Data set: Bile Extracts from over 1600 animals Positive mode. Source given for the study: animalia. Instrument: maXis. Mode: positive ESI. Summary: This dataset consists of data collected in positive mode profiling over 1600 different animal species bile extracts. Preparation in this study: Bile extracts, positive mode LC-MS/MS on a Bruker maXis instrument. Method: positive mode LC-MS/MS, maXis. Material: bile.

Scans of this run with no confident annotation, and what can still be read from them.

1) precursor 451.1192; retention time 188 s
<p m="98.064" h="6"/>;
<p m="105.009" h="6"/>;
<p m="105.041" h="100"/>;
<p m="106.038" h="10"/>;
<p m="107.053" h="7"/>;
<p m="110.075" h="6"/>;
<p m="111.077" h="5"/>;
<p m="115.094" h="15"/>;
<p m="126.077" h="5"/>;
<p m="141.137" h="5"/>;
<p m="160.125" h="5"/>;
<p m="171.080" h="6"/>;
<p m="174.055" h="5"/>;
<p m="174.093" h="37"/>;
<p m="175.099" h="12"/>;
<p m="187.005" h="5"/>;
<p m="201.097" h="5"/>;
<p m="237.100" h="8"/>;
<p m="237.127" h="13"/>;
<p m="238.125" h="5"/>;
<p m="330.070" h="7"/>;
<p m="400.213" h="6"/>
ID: Composition C19H24NaO11+; not identified further. Another ion of the same compound would help confirm this. Some main peaks are unassigned, so the spectrum may be mixed.

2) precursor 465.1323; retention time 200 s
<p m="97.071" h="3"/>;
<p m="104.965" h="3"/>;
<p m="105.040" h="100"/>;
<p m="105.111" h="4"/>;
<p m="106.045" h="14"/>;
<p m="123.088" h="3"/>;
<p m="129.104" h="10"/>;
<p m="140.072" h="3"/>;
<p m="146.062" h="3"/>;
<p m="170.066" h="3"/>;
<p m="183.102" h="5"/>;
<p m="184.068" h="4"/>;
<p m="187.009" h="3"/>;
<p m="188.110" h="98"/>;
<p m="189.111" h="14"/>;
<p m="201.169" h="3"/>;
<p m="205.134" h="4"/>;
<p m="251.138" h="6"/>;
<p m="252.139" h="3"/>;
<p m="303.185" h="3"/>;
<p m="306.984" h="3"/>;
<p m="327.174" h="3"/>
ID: Best ion formula, uncertain: C21H30KO7S+. Another ion of the same compound would help confirm this. Some main peaks are unassigned, so the spectrum may be mixed.

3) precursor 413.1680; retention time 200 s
<p m="107.089" h="7"/>;
<p m="108.017" h="6"/>;
<p m="110.079" h="7"/>;
<p m="154.079" h="5"/>;
<p m="155.159" h="5"/>;
<p m="163.037" h="6"/>;
<p m="177.056" h="8"/>;
<p m="183.110" h="13"/> = C7H16N2NaO2+;
<p m="191.089" h="6"/>;
<p m="199.993" h="5"/>;
<p m="224.113" h="6"/> = C8H18NO6+;
<p m="260.084" h="5"/>;
<p m="263.131" h="100"/>;
<p m="264.084" h="6"/>;
<p m="264.110" h="18"/>;
<p m="264.134" h="13"/>;
<p m="301.129" h="6"/>;
<p m="351.174" h="5"/>;
<p m="369.181" h="7"/> = C19H26N2NaO4+ (loss of CO2);
<p m="395.145" h="6"/>;
<p m="397.322" h="5"/>;
<p m="413.165" h="78"/> = C20H26N2NaO6+ precursor
ID: Best ion formula, uncertain: C20H26N2NaO6+. Another ion of the same compound would help confirm this. Estimated probability 0.74.
